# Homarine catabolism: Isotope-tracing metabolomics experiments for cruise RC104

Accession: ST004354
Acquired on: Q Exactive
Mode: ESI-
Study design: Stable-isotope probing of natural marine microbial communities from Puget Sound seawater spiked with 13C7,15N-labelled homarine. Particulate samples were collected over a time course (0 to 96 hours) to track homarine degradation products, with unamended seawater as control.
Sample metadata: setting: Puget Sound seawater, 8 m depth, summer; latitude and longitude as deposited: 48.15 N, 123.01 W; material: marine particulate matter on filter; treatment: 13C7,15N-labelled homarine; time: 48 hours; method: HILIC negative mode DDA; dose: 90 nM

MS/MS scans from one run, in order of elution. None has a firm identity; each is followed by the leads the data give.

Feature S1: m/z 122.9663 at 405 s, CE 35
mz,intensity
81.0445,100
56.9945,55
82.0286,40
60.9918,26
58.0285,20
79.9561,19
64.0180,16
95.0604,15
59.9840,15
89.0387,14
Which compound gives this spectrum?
Unknown.

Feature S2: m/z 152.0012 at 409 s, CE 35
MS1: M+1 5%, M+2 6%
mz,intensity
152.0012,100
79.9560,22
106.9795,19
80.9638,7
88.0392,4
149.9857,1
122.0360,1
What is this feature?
Mass differences fit CH3NO to 106.9795. Small ions: 88.0392 C3H6NO2-.

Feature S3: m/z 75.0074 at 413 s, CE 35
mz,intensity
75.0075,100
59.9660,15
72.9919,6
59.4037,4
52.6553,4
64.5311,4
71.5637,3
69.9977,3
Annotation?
Likely inorganic or metal-containing ion. This scan alone may not settle the call.

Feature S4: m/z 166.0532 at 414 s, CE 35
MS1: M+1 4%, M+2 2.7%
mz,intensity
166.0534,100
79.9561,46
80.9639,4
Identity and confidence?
Likely inorganic or metal-containing ion. This scan alone may not settle the call.

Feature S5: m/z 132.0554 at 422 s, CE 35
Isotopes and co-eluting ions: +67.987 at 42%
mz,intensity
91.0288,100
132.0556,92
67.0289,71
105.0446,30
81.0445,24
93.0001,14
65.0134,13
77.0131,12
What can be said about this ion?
Mass differences fit HCN to 105.0446. Small ions: 105.0446 C6H5N2-, 91.0288 C5H3N2-.

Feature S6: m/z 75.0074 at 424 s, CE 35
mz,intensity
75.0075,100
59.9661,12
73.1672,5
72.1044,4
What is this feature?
Likely inorganic or metal-containing ion. This scan alone may not settle the call.

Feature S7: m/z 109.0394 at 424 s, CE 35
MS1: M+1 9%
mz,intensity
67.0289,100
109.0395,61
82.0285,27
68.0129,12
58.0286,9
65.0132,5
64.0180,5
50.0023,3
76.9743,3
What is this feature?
Mass differences fit HCN to 82.0285, C2H2O to 67.0289. Small ions: 82.0285 C4H4NO-.

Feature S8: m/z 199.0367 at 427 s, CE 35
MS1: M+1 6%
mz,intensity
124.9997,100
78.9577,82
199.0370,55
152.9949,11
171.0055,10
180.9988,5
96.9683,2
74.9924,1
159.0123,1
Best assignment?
Ion formula probably C5H12O6P-.
Peak formulas, by exact mass: 78.9577: O3P- (loss of C5H12O3); 124.9997: C2H6O4P- (loss of C3H6O2); 152.9949: C3H6O5P- (loss of C2H6O); 171.0055: C3H8O6P- (loss of C2H4); 199.0370: C5H12O6P- (precursor)

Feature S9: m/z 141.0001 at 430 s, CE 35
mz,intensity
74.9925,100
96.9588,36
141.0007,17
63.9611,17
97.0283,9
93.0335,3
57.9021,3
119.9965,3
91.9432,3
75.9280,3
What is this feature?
Likely inorganic or metal-containing ion. This scan alone may not settle the call. The spectrum may be mixed.

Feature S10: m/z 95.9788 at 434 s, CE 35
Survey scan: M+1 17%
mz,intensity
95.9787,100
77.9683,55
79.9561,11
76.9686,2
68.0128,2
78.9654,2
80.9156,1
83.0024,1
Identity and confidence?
Likely inorganic or metal-containing ion.

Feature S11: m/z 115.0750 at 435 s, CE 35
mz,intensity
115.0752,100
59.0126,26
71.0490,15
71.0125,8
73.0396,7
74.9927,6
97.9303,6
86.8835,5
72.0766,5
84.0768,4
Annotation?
Mass differences fit C4H8 to 59.0126. Small ions: 73.0396 C2H5N2O-, 71.0490 C4H7O-.

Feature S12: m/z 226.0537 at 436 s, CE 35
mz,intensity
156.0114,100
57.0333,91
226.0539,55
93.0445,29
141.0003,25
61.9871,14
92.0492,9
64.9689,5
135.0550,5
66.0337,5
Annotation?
Small ions: 92.0492 C6H6N-.

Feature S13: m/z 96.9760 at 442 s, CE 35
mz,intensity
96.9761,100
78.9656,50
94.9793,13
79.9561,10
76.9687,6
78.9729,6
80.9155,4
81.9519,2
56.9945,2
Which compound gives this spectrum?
Likely inorganic or metal-containing ion. The spectrum may be mixed.

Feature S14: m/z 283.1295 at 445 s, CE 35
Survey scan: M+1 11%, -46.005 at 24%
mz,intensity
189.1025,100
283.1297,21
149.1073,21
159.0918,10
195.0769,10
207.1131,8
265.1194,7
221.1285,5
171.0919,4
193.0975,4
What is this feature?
Ion formula probably C13H19N2O5-. Another ion of the same compound would help confirm this.

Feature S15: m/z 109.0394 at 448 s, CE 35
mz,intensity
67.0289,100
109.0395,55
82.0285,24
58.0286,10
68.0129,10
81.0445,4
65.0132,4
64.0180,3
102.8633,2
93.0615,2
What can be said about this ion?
Mass differences fit HCN to 82.0285, C2H2O to 67.0289. Small ions: 82.0285 C4H4NO-.

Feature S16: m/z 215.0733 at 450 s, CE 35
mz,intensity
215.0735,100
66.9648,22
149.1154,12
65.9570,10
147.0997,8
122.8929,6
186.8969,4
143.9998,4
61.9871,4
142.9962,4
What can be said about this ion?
No confident match or formula.

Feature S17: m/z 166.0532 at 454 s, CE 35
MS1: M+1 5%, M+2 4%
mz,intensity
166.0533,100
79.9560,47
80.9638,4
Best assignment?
Likely inorganic or metal-containing ion. This scan alone may not settle the call.

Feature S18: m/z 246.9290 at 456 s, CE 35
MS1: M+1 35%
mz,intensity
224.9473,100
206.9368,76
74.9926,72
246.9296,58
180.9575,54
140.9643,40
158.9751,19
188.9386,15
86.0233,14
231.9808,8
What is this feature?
Likely inorganic or metal-containing ion.

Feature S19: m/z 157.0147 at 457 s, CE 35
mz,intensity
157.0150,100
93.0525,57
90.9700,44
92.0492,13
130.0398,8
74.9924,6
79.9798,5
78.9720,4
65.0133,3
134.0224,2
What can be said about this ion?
Small ions: 92.0492 C6H6N-. The spectrum may be mixed.

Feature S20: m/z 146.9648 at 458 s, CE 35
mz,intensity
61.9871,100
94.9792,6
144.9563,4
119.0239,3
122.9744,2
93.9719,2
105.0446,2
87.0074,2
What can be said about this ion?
Likely inorganic or metal-containing ion. This scan alone may not settle the call.

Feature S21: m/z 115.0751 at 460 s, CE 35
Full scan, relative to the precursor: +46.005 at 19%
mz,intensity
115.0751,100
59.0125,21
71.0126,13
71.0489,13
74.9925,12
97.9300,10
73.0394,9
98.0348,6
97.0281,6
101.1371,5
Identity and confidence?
Mass differences fit C4H8 to 59.0125.

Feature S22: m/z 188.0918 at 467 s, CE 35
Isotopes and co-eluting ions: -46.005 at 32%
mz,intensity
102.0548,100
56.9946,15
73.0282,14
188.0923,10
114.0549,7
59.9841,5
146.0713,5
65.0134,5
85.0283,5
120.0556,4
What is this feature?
Ion formula probably C8H14NO4-. Likely class: Carboxylic acids and derivatives.
Peak formulas, by exact mass: 73.0282: C3H5O2- (loss of C5H9NO2); 85.0283: C4H5O2- (loss of C4H9NO2); 102.0548: C4H8NO2- (loss of C4H6O2); 114.0549: C5H8NO2- (loss of C3H6O2); 188.0923: C8H14NO4- (precursor)

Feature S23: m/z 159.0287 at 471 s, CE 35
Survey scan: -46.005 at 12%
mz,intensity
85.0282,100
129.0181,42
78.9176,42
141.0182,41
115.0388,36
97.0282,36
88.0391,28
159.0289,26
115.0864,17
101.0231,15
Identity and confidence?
Mass differences fit CH2O to 129.0181, CO2 to 115.0388, C2H2O3 to 85.0282. Small ions: 141.0182 C6H5O4-, 129.0181 C5H5O4-, 115.0388 C5H7O3-, 101.0231 C4H5O3-, 97.0282 C5H5O2-, 85.0282 C4H5O2-.

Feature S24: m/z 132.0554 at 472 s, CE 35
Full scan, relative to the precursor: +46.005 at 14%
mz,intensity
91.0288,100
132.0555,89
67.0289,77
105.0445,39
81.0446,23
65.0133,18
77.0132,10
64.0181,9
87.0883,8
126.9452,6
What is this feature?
Mass differences fit HCN to 105.0445. Small ions: 105.0445 C6H5N2-, 91.0288 C5H3N2-.

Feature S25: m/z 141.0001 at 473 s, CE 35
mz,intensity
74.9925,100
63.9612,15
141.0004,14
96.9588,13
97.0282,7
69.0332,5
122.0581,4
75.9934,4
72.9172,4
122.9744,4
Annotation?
Likely inorganic or metal-containing ion. This scan alone may not settle the call. The spectrum may be mixed.

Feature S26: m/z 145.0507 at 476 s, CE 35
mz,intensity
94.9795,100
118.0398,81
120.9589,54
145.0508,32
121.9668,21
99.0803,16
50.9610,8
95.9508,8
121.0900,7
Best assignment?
Ion formula probably C7H5N4-. The spectrum may be mixed.

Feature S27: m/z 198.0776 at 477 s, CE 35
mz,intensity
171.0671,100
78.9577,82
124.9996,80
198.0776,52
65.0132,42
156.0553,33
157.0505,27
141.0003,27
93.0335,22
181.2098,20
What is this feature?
Ion formula probably C10H8N5-. This scan alone may not settle the call.

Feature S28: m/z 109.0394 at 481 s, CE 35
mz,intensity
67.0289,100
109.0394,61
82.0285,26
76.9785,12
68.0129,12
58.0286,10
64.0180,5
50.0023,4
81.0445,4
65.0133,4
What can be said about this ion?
Mass differences fit HCN to 82.0285, C2H2O to 67.0289. Small ions: 82.0285 C4H4NO-.

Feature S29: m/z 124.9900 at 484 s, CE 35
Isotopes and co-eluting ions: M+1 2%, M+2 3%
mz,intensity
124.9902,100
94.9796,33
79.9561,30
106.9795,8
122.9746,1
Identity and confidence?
Likely inorganic or metal-containing ion.

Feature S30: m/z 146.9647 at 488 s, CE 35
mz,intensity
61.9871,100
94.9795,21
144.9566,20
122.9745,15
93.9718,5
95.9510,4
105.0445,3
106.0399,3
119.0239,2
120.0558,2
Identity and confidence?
Likely inorganic or metal-containing ion.

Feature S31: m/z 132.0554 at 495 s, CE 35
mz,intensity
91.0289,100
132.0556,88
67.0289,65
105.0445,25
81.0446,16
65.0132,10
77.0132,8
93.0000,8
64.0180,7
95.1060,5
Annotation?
Mass differences fit HCN to 105.0445. Small ions: 105.0445 C6H5N2-, 91.0289 C5H3N2-.

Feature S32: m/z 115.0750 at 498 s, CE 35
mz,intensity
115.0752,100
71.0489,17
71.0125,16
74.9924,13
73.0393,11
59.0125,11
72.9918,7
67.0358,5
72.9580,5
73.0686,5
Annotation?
Mass differences fit C4H8 to 59.0125.

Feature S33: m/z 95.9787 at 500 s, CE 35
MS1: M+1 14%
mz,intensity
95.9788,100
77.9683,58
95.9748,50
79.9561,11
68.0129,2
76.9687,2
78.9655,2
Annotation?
Likely inorganic or metal-containing ion.

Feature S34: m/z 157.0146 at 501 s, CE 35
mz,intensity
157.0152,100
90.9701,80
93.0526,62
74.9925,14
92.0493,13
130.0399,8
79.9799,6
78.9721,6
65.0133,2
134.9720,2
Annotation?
Small ions: 92.0493 C6H6N-. The spectrum may be mixed.
